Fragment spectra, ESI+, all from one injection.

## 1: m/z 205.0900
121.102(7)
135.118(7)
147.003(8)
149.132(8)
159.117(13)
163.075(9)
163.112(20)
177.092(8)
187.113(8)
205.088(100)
Unassigned. tR 10.3 min.

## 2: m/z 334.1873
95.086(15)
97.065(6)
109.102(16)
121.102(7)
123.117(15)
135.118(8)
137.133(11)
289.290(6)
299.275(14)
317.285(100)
Tentative composition C15H28NO7+. The call may need more than this one scan. tR 10.4 min.

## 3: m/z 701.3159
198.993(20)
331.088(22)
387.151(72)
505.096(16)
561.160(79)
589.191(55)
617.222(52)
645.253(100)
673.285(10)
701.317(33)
Mass differences fit C4H8 to 645.253. Formula candidates: C35H50NaO13+ (score 0.58, explains 93%). The first would be C35H50O13 as [M+Na]+. Under C35H50NaO13+: fragments: 673.285 C33H46NaO13+, 645.253 C31H42NaO13+, 617.222 C29H38NaO13+, 589.191 C27H34NaO13+, 561.160 C25H30NaO13+, 505.096 C21H22NaO13+, 387.151 C14H27O12+, 331.088 C10H19O12+. tR 10.4 min.

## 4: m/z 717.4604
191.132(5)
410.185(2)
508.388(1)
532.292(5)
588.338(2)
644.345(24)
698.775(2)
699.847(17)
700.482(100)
Tentative composition C42H61N4O6+. A better scan would help confirm this. Some main peaks are unassigned, so the spectrum may be mixed. tR 10.5 min.

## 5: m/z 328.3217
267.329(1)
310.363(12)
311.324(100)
Composition C20H42NO2+; not identified further. Some main peaks are unassigned, so the spectrum may be mixed. tR 10.7 min.

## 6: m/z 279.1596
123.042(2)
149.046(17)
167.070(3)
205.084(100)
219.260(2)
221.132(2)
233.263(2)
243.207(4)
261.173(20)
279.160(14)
Composition C16H23O4+; not identified further. A better scan would help confirm this. tR 10.7 min.

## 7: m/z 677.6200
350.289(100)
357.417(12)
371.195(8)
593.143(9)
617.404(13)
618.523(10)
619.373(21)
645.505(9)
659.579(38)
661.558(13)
Composition C40H82N2NaO4+; not identified further. This ion alone may not settle the call. tR 10.8 min.

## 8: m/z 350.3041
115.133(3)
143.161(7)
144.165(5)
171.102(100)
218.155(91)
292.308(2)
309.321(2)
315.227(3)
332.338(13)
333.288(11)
Composition C20H41NNaO2+; not identified further. This ion alone may not settle the call. tR 10.9 min.

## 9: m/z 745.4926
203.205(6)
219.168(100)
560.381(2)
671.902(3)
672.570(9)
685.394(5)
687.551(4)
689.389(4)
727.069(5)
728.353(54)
Tentative composition C44H65N4O6+. This ion alone may not settle the call. tR 11.0 min.

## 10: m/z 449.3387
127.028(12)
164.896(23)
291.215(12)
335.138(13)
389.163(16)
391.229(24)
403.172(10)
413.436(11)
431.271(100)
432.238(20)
Tentative composition C26H45N2O4+. A better scan would help confirm this. tR 11.2 min.

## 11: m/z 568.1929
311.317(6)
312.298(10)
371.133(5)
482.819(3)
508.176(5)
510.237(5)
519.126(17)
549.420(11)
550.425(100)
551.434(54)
Likely siloxane background ion. A better scan would help confirm this. tR 11.2 min.

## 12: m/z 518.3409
157.050(5)
162.154(5)
321.685(6)
333.126(11) = C18H22O4P+
337.131(5)
346.658(6)
353.938(5)
389.188(100) = C22H30O4P+
445.252(87) = C26H38O4P+ (loss of C4H11N)
501.316(40) = C30H46O4P+ (loss of NH3)
Tentative composition C30H49NO4P+. This ion alone may not settle the call. tR 11.3 min.

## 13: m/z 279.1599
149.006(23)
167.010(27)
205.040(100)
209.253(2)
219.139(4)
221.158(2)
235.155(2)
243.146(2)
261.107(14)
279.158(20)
Composition C16H23O4+; not identified further. A better scan would help confirm this. Some main peaks are unassigned, so the spectrum may be mixed. tR 11.3 min.

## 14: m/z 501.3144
333.126(9) = C18H22O4P+
389.189(100) = C22H30O4P+
445.252(37) = C26H38O4P+ (loss of C4H8)
501.319(8) = precursor
Ion C30H46O4P+, likely [M+H]+ of C30H45O4P; structure open. tR 11.4 min.
Ranked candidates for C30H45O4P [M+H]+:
- CC1c2cc(C(C)(C)C)cc(C(C)(C)C)c2OP(=O)(O)Oc2c1cc(C(C)(C)C)cc2C(C)(C)C 22%
- Cc1c(C(C)(C)C)cc(C(C)(C)C)c2c1-c1c(C)c(C(C)(C)C)cc(C(C)(C)C)c1OP(=O)(O)O2 6%
- CC(C)(C)c1cc2c(c(C(C)(C)C)c1)OP(=O)(O)Oc1c(cc(C(C)(C)C)cc1C(C)(C)C)CC2 4%
- other 68%

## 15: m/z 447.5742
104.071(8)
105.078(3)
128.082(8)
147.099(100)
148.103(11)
Low-mass fragments fit 128.082 C5H10N3O+, 104.071 C4H10NO2+. tR 11.7 min.

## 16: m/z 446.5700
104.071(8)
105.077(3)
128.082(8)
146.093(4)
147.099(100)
Low-mass fragments fit 128.082 C5H10N3O+, 104.071 C4H10NO2+. tR 11.7 min.

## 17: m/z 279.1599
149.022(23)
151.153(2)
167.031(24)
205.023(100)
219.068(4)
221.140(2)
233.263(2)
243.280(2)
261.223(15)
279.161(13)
Composition C16H23O4+; not identified further. A better scan would help confirm this. Some main peaks are unassigned, so the spectrum may be mixed. tR 11.8 min.

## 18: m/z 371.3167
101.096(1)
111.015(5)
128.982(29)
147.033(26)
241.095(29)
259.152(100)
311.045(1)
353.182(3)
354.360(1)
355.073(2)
Composition C22H43O4+; not identified further. A better scan would help confirm this. Some main peaks are unassigned, so the spectrum may be mixed. tR 11.8 min.

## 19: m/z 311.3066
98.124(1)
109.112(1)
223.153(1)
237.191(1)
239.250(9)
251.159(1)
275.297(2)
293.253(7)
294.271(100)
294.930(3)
Tentative composition C19H39N2O+. A better scan would help confirm this. Some main peaks are unassigned, so the spectrum may be mixed. tR 11.9 min.

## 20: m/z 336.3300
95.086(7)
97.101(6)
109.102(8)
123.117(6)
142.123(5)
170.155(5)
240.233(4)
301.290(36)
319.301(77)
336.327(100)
Low-mass fragments fit 123.117 C9H15+, 109.102 C8H13+, 97.101 C7H13+, 95.086 C7H11+. tR 11.9 min.

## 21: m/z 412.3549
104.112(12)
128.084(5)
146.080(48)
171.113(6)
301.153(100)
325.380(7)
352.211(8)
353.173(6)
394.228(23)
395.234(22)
Composition C23H46N3O3+; not identified further. A better scan would help confirm this. tR 12.0 min.

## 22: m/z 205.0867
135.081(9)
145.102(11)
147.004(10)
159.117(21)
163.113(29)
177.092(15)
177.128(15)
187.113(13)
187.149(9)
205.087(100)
Tentative composition C12H13O3+. A better scan would help confirm this. tR 12.3 min.

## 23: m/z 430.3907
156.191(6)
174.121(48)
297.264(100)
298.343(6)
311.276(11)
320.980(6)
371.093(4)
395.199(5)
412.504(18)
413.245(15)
Composition C25H52NO4+; not identified further. A better scan would help confirm this. tR 12.4 min.

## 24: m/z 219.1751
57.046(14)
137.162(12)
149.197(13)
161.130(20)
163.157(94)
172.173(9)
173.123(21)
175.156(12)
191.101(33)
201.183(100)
Composition C15H23O+; not identified further. A better scan would help confirm this. tR 12.4 min.

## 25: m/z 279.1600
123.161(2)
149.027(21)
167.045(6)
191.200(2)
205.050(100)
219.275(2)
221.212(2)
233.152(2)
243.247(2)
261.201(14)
Composition C16H23O4+; not identified further. A better scan would help confirm this. Some main peaks are unassigned, so the spectrum may be mixed. tR 12.6 min.

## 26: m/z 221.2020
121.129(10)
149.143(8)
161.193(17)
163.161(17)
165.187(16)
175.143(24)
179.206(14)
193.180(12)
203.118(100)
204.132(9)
Tentative composition C14H25N2+. A better scan would help confirm this. tR 12.9 min.

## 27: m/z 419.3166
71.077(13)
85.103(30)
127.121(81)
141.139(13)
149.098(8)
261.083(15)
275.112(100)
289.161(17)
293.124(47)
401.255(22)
Composition C26H43O4+; not identified further. A better scan would help confirm this. Some main peaks are unassigned, so the spectrum may be mixed. tR 12.9 min.

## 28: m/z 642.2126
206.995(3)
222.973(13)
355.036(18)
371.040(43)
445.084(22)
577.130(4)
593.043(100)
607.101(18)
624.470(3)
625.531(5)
Likely siloxane background ion. A better scan would help confirm this. tR 13.0 min.

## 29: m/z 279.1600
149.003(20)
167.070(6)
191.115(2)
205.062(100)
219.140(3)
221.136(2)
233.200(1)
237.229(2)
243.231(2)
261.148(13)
Composition C16H23O4+; not identified further. A better scan would help confirm this. Some main peaks are unassigned, so the spectrum may be mixed. tR 13.0 min.

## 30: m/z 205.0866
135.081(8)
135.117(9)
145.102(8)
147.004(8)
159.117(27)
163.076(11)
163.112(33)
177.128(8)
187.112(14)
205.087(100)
Tentative composition C12H13O3+. A better scan would help confirm this. tR 13.1 min.

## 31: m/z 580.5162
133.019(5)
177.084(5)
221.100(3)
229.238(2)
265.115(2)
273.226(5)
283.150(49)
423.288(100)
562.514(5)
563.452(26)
Tentative composition C32H70NO7+. A better scan would help confirm this. Some main peaks are unassigned, so the spectrum may be mixed. tR 13.2 min.

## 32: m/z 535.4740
95.086(30) = C7H11+
97.101(17) = C7H13+
109.102(32) = C8H13+
121.102(23) = C9H13+
123.117(13) = C9H15+
135.117(21) = C10H15+
191.180(12) = C14H23+
209.191(22) = C14H25O+
423.210(35)
535.474(100) = precursor
Composition C34H63O4+; not identified further. Likely class: Glycerolipids. tR 13.2 min.

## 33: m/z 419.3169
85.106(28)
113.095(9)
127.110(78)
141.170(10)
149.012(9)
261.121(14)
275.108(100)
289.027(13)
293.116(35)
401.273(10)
Composition C26H43O4+; not identified further. A better scan would help confirm this. Some main peaks are unassigned, so the spectrum may be mixed. tR 13.3 min.

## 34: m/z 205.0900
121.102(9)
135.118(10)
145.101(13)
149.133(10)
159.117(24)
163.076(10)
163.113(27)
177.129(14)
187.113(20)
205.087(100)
Tentative composition C9H17O3S+. The call may need more than this one scan. tR 13.4 min.

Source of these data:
Source: Homo sapiens
Acquired on: LTQ Velos ETD
Preparation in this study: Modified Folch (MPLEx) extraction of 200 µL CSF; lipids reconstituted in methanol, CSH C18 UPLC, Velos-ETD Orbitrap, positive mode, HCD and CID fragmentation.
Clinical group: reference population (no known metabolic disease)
Method: lipidomics LC-MS/MS positive mode
Material: cerebrospinal fluid
Title: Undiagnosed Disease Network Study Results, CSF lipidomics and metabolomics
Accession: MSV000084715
